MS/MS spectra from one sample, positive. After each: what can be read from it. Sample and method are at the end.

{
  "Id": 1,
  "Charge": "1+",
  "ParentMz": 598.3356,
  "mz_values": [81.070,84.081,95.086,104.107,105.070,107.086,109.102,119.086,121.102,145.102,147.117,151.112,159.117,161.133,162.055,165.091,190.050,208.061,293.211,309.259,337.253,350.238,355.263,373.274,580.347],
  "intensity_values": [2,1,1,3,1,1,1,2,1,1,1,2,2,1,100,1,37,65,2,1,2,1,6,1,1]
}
Tentative formulas, best first: C27H53NO11P+ (97% of fragment height); C34H48NO8+ (97% of fragment height). The first would be C27H52NO11P as [M+H]+. If C27H53NO11P+: fragments: 208.061 C10H10NO4+, 190.050 C10H8NO3+, 162.055 C9H8NO2+. Retention time: 483 s.

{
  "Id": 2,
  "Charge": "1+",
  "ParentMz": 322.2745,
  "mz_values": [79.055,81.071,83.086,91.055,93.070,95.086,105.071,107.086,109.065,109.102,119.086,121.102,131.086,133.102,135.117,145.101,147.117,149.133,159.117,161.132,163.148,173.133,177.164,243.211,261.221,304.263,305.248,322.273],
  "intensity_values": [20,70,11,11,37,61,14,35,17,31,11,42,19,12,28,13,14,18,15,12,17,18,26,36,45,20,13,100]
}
Tentatively the lipid NAE 18:3 (C20H35NO2, [M+H]+). (p = 0.57). Retention time: 500 s.
Assigned peaks: 79.055 C6H7+; 81.071 C6H9+; 83.086 C6H11+; 91.055 C7H7+; 93.070 C7H9+; 95.086 C7H11+; 105.071 C8H9+; 107.086 C8H11+; 109.065 C7H9O+; 109.102 C8H13+; 119.086 C9H11+; 121.102 C9H13+; 131.086 C10H11+; 133.102 C10H13+; 135.117 C10H15+; 145.101 C11H13+; 147.117 C11H15+; 149.133 C11H17+; 159.117 C12H15+; 161.132 C12H17+; 163.148 C12H19+; 173.133 C13H17+; 177.164 C13H21+; 243.211 C18H27+ (C2H9NO2 lost); 261.221 C18H29O+ (C2H7NO lost); 304.263 C20H34NO+ (H2O lost); 305.248 C20H33O2+ (NH3 lost); 322.273 C20H36NO2+ precursor

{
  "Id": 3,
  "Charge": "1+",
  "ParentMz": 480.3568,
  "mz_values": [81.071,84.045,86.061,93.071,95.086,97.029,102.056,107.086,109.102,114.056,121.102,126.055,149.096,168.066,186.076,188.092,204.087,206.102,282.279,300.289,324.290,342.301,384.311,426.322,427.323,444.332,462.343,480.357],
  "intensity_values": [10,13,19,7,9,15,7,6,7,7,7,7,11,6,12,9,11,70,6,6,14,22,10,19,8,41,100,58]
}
Small ions: 168.066 C8H10NO3+, 149.096 C10H13O+, 126.055 C6H8NO2+, 121.102 C9H13+, 114.056 C5H8NO2+, 109.102 C8H13+, 107.086 C8H11+, 102.056 C4H8NO2+, 97.029 C5H5O2+, 95.086 C7H11+, 93.071 C7H9+, 86.061 C4H8NO+, 84.045 C4H6NO+, 81.071 C6H9+. Retention time: 490 s.

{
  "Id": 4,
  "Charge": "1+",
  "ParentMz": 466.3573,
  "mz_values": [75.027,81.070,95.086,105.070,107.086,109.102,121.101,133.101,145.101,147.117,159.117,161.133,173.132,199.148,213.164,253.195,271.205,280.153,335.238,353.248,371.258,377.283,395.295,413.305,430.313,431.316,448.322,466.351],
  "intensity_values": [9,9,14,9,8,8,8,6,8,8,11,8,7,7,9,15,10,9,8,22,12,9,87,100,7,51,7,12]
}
Small ions: 173.132 C13H17+, 161.133 C12H17+, 159.117 C12H15+, 147.117 C11H15+, 145.101 C11H13+, 133.101 C10H13+, 121.101 C9H13+, 109.102 C8H13+, 107.086 C8H11+, 105.070 C8H9+, 95.086 C7H11+, 81.070 C6H9+. Retention time: 480 s.

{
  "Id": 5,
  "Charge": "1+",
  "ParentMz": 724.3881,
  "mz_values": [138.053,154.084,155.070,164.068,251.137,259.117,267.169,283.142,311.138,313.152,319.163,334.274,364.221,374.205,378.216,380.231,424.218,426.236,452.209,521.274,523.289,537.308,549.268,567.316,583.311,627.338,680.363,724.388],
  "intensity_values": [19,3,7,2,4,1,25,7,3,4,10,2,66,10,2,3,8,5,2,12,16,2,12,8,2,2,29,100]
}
Tentative composition C36H55N5NaO9+. Another ion of the same compound would help confirm this. (p = 0.71). Retention time: 483 s.
Assigned peaks: 138.053 C5H9NNaO2+; 154.084 C6H13NNaO2+; 155.070 C8H11O3+; 251.137 C11H20N2NaO3+; 267.169 C12H24N2NaO3+; 311.138 C16H20N2NaO3+; 549.268 C28H38N4NaO6+; 724.388 C36H55N5NaO9+ precursor

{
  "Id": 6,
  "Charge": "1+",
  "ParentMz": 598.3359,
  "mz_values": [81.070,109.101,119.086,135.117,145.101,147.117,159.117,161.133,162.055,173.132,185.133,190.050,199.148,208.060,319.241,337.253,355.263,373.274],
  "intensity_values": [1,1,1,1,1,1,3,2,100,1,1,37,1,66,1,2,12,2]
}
Tentative formulas, best first: C27H53NO11P+ (100% of fragment height); C32H49NNaO8+ (100% of fragment height); C34H48NO8+ (98% of fragment height). The first would be C27H52NO11P as [M+H]+. If C27H53NO11P+: fragments: 355.263 C24H35O2+, 208.060 C10H10NO4+, 190.050 C10H8NO3+, 162.055 C9H8NO2+. Retention time: 477 s.

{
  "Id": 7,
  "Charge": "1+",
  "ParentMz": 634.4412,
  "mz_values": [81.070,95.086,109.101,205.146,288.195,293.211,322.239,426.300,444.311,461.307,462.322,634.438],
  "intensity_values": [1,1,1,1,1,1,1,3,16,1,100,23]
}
Tentative formulas, best first: C35H60N3O7+ (96% of fragment height). Retention time: 479 s.

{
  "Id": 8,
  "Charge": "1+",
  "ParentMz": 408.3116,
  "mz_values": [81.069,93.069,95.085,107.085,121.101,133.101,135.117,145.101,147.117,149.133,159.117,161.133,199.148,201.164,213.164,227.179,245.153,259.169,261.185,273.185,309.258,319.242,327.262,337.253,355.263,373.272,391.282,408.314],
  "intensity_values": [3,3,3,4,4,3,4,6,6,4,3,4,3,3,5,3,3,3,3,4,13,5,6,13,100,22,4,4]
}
Tentatively 12-Ketolithocholic acid, CC(CCC(=O)O)C1CCC2C3CCC4CC(O)CCC4(C)C3CC(=O)C12C (C24H38O4, [M+NH4]+). (p = 0.55). Retention time: 491 s.
Structure candidates for C24H38O4 [M+NH4]+, most likely first: 12-Ketolithocholic acid, CC(CCC(=O)O)C1CCC2C3CCC4CC(O)CCC4(C)C3CC(=O)C12C, p=55%; 7beta-Hydroxy-12-oxo-5beta-cholan-24-oic Acid, CC(CCC(=O)O)C1CCC2C3C(O)CC4CCCCC4(C)C3CC(=O)C12C, p=7%; 3a,7k-chenodeoxy-cholic-acid, CC(CCC(=O)O)C1CCC2C3C(=O)CC4CC(O)CCC4(C)C3CCC12C, p=6%; none of these, p=32%
Assigned peaks: 145.101 C11H13+; 147.117 C11H15+; 213.164 C16H21+; 309.258 C23H33+ (CH9NO4 lost); 319.242 C24H31+ (H11NO4 lost); 337.253 C24H33O+ (H9NO3 lost); 355.263 C24H35O2+ (2 H2O + NH3 lost); 408.314 C24H42NO4+ precursor

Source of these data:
Instrument: Q Exactive
Preparation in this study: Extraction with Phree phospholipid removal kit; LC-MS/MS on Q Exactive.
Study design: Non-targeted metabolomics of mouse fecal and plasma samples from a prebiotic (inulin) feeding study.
Run type: pooled QC
Data set: Plasma and Fecal Samples
Tags: metabolomics, plasma
